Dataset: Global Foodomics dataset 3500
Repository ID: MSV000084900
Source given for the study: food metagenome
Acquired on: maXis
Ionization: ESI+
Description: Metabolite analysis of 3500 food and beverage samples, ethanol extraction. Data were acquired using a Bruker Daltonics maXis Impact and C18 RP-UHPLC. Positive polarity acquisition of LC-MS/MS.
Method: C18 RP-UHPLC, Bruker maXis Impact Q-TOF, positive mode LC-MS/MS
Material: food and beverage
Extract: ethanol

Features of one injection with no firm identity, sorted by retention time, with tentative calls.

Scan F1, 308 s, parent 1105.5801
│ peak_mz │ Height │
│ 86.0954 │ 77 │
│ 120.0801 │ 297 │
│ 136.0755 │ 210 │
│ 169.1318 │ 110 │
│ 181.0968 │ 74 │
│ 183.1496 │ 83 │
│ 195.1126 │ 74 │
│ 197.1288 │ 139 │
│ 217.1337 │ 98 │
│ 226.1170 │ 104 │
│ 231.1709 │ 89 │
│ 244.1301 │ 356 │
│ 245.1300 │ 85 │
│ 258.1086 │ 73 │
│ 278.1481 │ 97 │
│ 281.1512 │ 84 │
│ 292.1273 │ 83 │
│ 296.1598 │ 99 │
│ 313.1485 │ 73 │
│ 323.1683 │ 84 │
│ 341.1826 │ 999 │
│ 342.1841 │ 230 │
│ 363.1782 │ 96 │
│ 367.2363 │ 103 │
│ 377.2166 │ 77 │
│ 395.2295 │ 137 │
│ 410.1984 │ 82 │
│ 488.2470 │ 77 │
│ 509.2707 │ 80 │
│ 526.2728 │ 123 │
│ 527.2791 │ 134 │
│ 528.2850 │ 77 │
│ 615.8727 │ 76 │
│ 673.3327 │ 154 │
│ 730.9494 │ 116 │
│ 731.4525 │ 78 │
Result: Low-mass fragments fit 136.0755 C8H10NO+, 120.0801 C8H10N+, 86.0954 C5H12N+. Often a marker: 136.0755 (tyrosine immonium), 120.0801 (phenylalanine immonium); isomers are possible.

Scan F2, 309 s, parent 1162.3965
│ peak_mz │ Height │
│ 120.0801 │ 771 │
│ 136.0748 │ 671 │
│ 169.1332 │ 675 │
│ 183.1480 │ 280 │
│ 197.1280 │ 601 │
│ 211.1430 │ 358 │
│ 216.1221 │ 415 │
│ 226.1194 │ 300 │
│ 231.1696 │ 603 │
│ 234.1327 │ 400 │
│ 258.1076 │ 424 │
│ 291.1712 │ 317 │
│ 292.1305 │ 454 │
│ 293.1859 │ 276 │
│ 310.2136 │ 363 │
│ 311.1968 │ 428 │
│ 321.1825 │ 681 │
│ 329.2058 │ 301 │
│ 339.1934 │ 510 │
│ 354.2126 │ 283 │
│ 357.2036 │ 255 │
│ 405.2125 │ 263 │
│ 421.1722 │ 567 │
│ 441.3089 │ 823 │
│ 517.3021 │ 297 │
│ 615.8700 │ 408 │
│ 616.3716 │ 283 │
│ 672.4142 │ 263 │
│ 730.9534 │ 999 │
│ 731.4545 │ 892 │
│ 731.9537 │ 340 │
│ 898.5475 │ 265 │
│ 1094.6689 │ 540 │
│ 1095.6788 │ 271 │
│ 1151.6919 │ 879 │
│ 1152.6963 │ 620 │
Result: Low-mass fragments fit 169.1332 C9H17N2O+, 120.0801 C8H10N+. Often a marker: 120.0801 (phenylalanine immonium); isomers are possible.

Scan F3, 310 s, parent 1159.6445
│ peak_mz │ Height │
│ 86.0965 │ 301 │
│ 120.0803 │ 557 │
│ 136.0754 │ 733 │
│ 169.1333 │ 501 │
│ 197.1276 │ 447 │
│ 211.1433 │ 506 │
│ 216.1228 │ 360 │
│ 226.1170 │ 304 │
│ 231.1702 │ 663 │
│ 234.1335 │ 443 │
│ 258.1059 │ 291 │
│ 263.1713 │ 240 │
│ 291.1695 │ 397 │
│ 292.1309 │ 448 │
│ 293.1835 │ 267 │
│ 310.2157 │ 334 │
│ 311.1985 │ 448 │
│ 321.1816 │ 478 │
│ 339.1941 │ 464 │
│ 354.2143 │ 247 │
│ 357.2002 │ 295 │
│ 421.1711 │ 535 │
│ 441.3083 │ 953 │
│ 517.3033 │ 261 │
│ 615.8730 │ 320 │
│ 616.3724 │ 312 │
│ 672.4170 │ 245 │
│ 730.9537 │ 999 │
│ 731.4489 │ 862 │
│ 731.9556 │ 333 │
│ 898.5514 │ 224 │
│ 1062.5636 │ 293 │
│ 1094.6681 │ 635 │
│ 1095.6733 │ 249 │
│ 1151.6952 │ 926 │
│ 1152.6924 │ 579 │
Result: Low-mass fragments fit 169.1333 C9H17N2O+, 136.0754 C8H10NO+, 120.0803 C8H10N+, 86.0965 C5H12N+. Often a marker: 136.0754 (tyrosine immonium), 120.0803 (phenylalanine immonium), 86.0965 (leucine or isoleucine immonium); isomers are possible.

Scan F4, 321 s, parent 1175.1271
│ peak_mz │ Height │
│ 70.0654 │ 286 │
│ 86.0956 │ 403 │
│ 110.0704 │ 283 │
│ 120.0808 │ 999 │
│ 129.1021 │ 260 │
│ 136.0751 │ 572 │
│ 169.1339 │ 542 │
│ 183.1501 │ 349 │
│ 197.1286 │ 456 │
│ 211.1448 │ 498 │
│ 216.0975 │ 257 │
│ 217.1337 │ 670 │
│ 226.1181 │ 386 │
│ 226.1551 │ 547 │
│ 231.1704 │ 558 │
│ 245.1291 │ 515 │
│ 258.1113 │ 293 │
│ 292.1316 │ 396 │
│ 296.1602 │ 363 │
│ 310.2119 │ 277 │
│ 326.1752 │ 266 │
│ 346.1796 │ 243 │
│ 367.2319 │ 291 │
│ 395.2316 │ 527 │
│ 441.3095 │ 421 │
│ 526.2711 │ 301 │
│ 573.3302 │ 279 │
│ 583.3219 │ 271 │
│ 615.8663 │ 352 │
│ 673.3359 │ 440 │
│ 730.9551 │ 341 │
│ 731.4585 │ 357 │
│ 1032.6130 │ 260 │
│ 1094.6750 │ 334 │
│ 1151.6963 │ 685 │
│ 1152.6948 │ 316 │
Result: Low-mass fragments fit 169.1339 C9H17N2O+, 129.1021 C6H13N2O+, 120.0808 C8H10N+, 110.0704 C5H8N3+, 86.0956 C5H12N+, 70.0654 C4H8N+. Often a marker: 120.0808 (phenylalanine immonium), 110.0704 (histidine immonium), 86.0956 (leucine or isoleucine immonium); isomers are possible.

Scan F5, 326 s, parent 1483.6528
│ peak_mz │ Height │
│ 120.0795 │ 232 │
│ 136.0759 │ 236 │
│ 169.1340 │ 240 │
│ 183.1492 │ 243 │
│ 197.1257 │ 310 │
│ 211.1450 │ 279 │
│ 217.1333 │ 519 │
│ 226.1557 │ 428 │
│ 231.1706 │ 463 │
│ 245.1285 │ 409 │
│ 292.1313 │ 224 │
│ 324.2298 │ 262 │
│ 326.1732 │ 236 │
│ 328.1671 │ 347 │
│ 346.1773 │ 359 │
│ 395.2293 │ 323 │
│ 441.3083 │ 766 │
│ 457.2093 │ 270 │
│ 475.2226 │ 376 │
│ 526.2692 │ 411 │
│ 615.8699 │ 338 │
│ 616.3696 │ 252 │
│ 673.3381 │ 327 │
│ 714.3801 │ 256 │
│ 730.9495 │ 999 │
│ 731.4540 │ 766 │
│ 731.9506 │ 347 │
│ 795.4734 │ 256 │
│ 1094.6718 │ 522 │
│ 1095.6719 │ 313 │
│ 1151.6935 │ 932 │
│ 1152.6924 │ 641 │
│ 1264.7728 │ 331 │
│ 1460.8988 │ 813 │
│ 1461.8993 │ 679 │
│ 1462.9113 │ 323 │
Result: Low-mass fragments fit 136.0759 C8H10NO+, 120.0795 C8H10N+. Often a marker: 136.0759 (tyrosine immonium), 120.0795 (phenylalanine immonium); isomers are possible.

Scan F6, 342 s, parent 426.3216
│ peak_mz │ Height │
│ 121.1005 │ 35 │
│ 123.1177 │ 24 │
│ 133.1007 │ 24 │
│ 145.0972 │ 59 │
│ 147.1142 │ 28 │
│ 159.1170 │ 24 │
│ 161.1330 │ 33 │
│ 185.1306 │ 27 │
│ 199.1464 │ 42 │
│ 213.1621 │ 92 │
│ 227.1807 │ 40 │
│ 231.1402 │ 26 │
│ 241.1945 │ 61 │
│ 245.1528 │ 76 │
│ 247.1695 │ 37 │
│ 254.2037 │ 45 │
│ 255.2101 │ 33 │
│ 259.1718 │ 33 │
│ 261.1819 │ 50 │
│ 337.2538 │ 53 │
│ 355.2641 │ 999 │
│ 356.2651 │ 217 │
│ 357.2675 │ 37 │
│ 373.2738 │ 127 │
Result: Composition C24H44NO5+; not identified further. A better scan would help confirm this.

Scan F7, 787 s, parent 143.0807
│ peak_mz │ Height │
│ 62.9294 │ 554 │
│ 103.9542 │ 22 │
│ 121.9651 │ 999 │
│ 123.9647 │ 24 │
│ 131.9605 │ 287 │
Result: Tentative composition C6H11N2O2+. Much of the strong signal is not assigned to this ion.
